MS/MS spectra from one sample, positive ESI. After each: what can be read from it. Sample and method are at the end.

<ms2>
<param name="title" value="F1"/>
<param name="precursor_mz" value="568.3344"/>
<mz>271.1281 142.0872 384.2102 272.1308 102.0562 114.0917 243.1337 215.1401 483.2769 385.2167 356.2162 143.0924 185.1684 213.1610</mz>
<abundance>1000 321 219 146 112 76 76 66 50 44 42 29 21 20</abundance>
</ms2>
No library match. No formula scored well. By mass alone: 142.0872 C7H12NO2+, 114.0917 C6H12NO+. Observed at 376 s.

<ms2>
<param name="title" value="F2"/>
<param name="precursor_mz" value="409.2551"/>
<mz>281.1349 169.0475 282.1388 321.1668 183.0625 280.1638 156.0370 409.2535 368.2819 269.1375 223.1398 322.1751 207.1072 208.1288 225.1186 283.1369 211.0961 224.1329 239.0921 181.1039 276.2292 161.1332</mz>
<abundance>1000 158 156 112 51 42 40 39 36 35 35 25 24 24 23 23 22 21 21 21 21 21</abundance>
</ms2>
Ion formula probably C21H38NaO6+. Confidence 0.60. Observed at 347 s.

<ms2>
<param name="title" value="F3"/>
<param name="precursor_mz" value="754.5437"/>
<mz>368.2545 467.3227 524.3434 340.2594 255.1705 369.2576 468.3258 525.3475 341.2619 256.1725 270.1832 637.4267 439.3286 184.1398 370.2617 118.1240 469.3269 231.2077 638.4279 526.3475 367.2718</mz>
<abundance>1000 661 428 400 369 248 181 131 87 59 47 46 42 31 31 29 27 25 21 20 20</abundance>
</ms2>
[M+H]+ of C38H71N7O8; a weak lead is Hypocrin NPDG C, CCCCCCCC(=O)NC(C)(C)C(=O)NCC(=O)NC(CC(C)C)C(=O)NC(C)(C)C(=O)NCC(=O)NC(C(=O)NC(CO)CC(C)C)C(C)CC or something close to it. Confidence 0.52. Observed at 360 s.

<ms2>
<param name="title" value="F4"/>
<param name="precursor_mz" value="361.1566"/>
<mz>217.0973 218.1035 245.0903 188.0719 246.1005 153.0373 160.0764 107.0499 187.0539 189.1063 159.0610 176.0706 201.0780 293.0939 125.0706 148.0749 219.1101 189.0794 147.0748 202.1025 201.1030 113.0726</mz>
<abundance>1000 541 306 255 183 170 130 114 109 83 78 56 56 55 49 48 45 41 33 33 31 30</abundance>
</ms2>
Likely Fusaperazine E, CSC1C(=O)N(C)C(=Cc2ccc(OCC=C(C)C)cc2)C(=O)N1C (C19H24N2O3S, [M+H]+). Confidence 0.82. Observed at 338 s.
Possible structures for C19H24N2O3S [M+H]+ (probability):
82% Fusaperazine E, CSC1C(=O)N(C)C(=Cc2ccc(OCC=C(C)C)cc2)C(=O)N1C
18% not listed

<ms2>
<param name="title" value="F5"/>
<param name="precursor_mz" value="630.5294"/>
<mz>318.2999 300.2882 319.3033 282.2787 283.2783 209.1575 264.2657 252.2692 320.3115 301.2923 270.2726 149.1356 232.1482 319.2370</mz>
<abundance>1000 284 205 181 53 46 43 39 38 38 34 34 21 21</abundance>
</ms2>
Tentatively the lipid Cer 36:1;O6 (C36H71NO7, [M+H]+). Confidence 0.78. Observed at 330 s.

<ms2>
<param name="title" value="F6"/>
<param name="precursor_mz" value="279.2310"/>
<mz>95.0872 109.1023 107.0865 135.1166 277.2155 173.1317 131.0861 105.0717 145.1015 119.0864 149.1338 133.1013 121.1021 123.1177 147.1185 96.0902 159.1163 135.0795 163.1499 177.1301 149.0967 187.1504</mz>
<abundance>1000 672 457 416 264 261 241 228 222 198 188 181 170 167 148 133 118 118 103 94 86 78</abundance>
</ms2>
Ion formula C18H31O2+; adduct and structure open. Confidence 1.00. Observed at 370 s.

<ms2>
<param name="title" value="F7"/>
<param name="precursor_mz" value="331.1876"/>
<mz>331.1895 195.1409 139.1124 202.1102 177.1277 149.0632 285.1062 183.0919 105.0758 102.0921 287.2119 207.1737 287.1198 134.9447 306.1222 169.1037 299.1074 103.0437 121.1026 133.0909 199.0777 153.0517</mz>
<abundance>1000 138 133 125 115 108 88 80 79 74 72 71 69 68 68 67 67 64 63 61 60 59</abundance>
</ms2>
Ion formula probably C18H28NaO4+. A better scan would help confirm this. Observed at 327 s.

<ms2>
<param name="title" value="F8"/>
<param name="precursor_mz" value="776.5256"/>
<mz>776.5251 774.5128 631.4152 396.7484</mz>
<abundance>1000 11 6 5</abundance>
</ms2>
Ion formula probably C38H71N7NaO8+. Another ion of the same compound would help confirm this. Observed at 359 s.

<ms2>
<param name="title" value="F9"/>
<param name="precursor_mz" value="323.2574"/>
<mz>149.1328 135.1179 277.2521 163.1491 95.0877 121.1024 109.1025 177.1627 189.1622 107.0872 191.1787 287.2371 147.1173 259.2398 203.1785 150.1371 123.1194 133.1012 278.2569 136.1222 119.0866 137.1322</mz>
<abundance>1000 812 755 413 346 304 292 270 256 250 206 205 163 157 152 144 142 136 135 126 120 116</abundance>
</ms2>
Ion formula C20H35O3+; adduct and structure open. A better scan would help confirm this. Confidence 0.98. Observed at 343 s.

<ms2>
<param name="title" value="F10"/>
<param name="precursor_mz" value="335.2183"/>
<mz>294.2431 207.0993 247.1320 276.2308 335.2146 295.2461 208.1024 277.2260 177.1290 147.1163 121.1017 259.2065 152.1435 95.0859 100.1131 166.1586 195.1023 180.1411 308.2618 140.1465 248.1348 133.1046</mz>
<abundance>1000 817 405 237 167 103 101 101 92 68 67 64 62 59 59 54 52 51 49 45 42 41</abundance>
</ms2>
Ion formula C18H32NaO4+; adduct and structure open. Observed at 370 s.

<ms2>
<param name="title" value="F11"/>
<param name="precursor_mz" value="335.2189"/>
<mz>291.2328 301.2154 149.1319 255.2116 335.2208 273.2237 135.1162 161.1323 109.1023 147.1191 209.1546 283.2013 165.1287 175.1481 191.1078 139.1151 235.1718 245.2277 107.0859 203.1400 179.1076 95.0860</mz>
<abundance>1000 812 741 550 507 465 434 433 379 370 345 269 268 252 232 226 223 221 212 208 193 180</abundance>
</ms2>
Ion formula probably C18H32NaO4+. A better scan would help confirm this. Observed at 330 s.

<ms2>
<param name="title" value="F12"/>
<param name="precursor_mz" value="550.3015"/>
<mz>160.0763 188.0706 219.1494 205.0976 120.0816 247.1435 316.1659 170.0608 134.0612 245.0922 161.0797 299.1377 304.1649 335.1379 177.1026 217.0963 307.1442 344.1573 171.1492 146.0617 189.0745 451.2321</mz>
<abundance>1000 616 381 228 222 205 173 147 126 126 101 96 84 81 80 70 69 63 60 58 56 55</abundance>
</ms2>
Likely formula C30H39N5O5 ([M+H]+, ion C30H40N5O5+). Confidence 0.81. Observed at 347 s.

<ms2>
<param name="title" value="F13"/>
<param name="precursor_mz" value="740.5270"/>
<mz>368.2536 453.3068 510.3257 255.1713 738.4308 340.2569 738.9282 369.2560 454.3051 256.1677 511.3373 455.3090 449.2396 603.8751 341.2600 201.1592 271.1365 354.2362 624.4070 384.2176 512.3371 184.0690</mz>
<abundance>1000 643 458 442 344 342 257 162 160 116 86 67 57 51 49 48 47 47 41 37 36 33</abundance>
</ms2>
Likely formula C37H69N7O8 ([M+H]+, ion C37H70N7O8+). Confidence 0.89. Observed at 352 s.

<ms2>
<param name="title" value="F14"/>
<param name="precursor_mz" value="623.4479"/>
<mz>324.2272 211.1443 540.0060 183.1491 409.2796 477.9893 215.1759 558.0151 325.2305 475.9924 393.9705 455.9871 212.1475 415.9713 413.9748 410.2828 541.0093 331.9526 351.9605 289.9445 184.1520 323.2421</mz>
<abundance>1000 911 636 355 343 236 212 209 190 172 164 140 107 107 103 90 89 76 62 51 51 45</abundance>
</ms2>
[M+H]+ of C32H58N6O6; a weak lead is CCC(C)C(NC(=O)C1CCCN1)C(=O)NC(CC(C)C)C(=O)NC(C)(C)C(=O)N1CCCC1C(=O)NC(CO)CC(C)C or something close to it. Confidence 0.50. Observed at 366 s.
Possible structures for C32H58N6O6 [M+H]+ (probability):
20% CCC(C)C(NC(=O)C1CCCN1)C(=O)NC(CC(C)C)C(=O)NC(C)(C)C(=O)N1CCCC1C(=O)NC(CO)CC(C)C
80% not listed

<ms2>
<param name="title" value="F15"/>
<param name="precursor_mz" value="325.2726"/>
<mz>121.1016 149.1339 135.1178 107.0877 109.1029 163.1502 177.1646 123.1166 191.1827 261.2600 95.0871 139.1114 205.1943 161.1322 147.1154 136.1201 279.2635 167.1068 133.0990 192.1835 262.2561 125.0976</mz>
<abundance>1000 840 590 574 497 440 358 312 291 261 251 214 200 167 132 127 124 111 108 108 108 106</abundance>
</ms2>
Likely formula C20H36O3 ([M+H]+, ion C20H37O3+). Observed at 358 s.

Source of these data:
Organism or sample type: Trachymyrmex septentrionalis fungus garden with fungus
MS platform: maXis
Study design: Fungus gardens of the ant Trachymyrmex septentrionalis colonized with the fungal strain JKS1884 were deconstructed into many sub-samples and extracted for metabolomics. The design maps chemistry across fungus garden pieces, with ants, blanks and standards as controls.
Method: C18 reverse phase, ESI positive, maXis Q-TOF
Strain: JKS1884
Extract: dichloromethane-methanol 2:1
Material: fungus garden
Dataset: 3D Trachymyrmex septentrionalis fungus garden colonized with JKS1884 - deconstruction
